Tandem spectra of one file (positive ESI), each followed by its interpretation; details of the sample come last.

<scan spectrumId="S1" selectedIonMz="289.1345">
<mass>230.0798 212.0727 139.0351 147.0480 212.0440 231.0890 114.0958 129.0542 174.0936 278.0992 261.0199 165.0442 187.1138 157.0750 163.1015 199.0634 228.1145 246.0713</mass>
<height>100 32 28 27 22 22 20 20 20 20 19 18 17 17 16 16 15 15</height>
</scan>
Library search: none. No confident formula. Small ions: 157.0750 C10H9N2+. Eluted at 40 s.

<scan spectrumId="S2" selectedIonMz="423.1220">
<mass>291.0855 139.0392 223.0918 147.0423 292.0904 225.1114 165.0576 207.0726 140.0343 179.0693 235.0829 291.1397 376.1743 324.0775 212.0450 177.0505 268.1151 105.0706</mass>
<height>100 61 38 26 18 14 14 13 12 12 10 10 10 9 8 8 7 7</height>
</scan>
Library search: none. No confident formula. Small ions: 140.0343 C6H6NO3+, 139.0392 C7H7O3+. Eluted at 93 s.

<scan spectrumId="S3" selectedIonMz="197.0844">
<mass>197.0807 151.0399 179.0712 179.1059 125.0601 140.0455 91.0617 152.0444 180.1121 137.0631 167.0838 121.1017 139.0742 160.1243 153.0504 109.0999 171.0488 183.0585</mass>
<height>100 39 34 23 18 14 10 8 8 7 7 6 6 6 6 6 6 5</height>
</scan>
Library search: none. No confident formula. Mass differences fit C2H4O2 to 137.0631. Eluted at 117 s.

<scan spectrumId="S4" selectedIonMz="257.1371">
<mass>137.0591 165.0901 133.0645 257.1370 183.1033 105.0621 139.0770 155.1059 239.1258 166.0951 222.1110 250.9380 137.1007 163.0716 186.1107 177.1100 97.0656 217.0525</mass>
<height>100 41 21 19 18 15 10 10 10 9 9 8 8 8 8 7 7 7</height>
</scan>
C13H21O5+; most likely C13H20O5 as [M+H]+. No structure assigned. This scan alone may not settle the call. Eluted at 125 s.
Assigned peaks: 257.1370 C13H21O5+ precursor | 165.0901 C10H13O2+ (loss of C3H8O3) | 155.1059 C9H15O2+ | 137.0591 C8H9O2+ | 133.0645 C9H9O+

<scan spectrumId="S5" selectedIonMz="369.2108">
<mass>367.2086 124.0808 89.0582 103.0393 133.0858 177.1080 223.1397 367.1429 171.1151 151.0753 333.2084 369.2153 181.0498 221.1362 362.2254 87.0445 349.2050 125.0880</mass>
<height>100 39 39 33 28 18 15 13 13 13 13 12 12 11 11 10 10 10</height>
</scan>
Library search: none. No confident formula. Small ions: 151.0753 C9H11O2+, 133.0858 C6H13O3+, 103.0393 C4H7O3+, 87.0445 C4H7O2+. Often a marker: 133.0858 (polyethylene glycol unit); isomers are possible. Eluted at 182 s.

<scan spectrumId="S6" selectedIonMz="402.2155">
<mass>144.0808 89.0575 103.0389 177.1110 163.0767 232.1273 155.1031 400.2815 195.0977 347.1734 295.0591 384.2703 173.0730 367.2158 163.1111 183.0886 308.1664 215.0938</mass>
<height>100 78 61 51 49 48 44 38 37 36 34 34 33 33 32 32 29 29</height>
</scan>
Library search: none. No confident formula. Small ions: 163.1111 C11H15O+, 144.0808 C10H10N+, 103.0389 C4H7O3+. Eluted at 186 s.

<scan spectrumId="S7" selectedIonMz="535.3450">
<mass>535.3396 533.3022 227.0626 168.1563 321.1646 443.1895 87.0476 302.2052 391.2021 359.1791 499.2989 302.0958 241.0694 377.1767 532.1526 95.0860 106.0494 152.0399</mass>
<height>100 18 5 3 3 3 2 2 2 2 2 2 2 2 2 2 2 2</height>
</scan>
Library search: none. No confident formula. Small ions: 106.0494 C3H8NO3+, 95.0860 C7H11+. Eluted at 241 s.

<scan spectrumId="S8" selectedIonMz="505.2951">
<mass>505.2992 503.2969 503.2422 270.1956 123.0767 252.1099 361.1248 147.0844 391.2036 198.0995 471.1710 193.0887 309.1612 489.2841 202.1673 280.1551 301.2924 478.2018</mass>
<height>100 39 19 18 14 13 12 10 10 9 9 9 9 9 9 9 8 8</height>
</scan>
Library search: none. No confident formula. Eluted at 244 s.

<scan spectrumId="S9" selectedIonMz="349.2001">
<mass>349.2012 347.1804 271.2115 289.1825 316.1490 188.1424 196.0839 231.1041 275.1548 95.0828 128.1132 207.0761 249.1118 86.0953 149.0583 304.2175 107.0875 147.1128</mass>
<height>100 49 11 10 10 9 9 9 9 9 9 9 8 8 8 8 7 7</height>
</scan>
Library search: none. No confident formula. Small ions: 147.1128 C6H15N2O2+. Eluted at 296 s.

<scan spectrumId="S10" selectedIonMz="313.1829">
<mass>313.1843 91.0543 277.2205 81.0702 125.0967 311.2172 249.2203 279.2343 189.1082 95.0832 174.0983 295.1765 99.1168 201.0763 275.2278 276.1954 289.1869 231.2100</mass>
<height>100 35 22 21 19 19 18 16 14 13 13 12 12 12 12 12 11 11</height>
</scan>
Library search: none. No confident formula. Small ions: 99.1168 C7H15+, 91.0543 C7H7+, 81.0702 C6H9+. Often a marker: 91.0543 (benzyl or tropylium); isomers are possible. Eluted at 314 s.

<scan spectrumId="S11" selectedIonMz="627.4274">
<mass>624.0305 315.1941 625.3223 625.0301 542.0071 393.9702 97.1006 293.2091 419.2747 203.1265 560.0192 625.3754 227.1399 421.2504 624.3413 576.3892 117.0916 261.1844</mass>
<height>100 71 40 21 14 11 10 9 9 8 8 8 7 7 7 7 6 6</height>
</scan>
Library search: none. No confident formula. Small ions: 97.1006 C7H13+. Eluted at 329 s.

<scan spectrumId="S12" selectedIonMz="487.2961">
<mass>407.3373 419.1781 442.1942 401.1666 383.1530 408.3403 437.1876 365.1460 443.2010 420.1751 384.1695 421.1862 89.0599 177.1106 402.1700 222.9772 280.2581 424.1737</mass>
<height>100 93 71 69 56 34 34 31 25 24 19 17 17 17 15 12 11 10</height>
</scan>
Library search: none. No confident formula. Mass differences fit SO3 to 407.3373. Small ions: 89.0599 C4H9O2+. Often a marker: 89.0599 (polyethylene glycol unit); isomers are possible. Eluted at 336 s.

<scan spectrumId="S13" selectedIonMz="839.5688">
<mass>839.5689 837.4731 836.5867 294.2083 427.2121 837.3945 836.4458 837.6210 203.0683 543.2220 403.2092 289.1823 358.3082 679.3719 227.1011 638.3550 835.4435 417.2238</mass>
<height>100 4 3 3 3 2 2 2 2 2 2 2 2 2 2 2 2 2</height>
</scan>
Best ion formula, uncertain: C41H84NaO15+. Another ion of the same compound would help confirm this. Eluted at 341 s.

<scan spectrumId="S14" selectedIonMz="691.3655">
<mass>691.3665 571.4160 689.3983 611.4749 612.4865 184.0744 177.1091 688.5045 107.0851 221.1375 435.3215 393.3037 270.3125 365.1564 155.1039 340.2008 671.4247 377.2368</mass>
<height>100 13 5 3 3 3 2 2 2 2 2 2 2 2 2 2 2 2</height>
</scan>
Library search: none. No confident formula. Small ions: 107.0851 C8H11+. Eluted at 392 s.

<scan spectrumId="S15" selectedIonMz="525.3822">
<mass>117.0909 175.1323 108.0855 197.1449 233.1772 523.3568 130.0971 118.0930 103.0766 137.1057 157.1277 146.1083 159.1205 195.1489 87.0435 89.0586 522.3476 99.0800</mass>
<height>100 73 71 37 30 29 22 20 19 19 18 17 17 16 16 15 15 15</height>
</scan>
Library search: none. No confident formula. Small ions: 130.0971 C5H12N3O+, 117.0909 C6H13O2+, 99.0800 C6H11O+, 87.0435 C4H7O2+. Eluted at 395 s.

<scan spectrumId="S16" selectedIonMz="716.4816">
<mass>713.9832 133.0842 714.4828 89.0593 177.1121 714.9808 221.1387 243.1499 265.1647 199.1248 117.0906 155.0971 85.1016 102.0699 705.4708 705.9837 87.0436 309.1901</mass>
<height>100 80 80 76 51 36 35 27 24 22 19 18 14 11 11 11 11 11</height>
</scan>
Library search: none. No confident formula. Small ions: 117.0906 C6H13O2+, 89.0593 C4H9O2+, 87.0436 C4H7O2+, 85.1016 C6H13+. Often a marker: 89.0593 (polyethylene glycol unit); isomers are possible. Eluted at 441 s.

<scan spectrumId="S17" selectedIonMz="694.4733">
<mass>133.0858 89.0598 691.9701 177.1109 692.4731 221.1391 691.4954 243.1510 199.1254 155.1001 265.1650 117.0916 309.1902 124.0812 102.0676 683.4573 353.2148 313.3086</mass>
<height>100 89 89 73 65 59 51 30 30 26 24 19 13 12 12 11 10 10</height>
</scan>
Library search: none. No confident formula. Small ions: 133.0858 C6H13O3+, 89.0598 C4H9O2+. Often a marker: 133.0858 (polyethylene glycol unit), 89.0598 (polyethylene glycol unit); isomers are possible. Eluted at 441 s.

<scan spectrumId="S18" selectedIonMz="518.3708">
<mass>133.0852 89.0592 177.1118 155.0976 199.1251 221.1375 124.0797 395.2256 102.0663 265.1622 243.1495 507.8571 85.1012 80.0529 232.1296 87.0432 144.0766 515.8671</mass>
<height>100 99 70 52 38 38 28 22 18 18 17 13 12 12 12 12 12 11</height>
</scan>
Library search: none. No confident formula. Small ions: 89.0592 C4H9O2+, 87.0432 C4H7O2+, 85.1012 C6H13+. Often a marker: 89.0592 (polyethylene glycol unit); isomers are possible. Eluted at 450 s.

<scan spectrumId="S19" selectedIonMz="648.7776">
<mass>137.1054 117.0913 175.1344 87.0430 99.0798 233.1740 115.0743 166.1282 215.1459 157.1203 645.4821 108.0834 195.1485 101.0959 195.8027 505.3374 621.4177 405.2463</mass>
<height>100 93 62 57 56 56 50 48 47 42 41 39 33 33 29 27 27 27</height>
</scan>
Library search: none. No confident formula. Small ions: 117.0913 C6H13O2+, 101.0959 C6H13O+. Eluted at 516 s.

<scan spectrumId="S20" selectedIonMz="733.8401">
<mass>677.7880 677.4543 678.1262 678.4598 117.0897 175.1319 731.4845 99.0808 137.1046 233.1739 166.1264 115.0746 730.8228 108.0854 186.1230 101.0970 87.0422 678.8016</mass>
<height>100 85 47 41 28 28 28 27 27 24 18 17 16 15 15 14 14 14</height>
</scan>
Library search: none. No confident formula. Small ions: 99.0808 C6H11O+. Eluted at 555 s.

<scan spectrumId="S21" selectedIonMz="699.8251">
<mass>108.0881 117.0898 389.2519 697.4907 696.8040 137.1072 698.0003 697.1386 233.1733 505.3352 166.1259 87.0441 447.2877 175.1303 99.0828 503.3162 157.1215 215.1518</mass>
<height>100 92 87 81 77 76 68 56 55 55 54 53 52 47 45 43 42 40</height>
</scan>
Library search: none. No confident formula. Small ions: 137.1072 C8H13N2+, 87.0441 C4H7O2+. Eluted at 579 s.

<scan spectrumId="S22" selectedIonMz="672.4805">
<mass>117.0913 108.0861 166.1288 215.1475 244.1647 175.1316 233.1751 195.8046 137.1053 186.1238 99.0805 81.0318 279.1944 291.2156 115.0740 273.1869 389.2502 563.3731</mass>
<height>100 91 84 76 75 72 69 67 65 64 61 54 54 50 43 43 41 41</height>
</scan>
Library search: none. No confident formula. Small ions: 117.0913 C6H13O2+, 99.0805 C6H11O+. Eluted at 586 s.

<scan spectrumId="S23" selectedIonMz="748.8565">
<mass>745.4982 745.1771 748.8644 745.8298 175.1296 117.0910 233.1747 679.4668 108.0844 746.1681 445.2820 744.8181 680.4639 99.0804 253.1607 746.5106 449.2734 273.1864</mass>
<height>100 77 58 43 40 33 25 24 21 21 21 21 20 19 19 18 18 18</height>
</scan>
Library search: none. No confident formula. Small ions: 117.0910 C6H13O2+, 99.0804 C6H11O+. Eluted at 587 s.
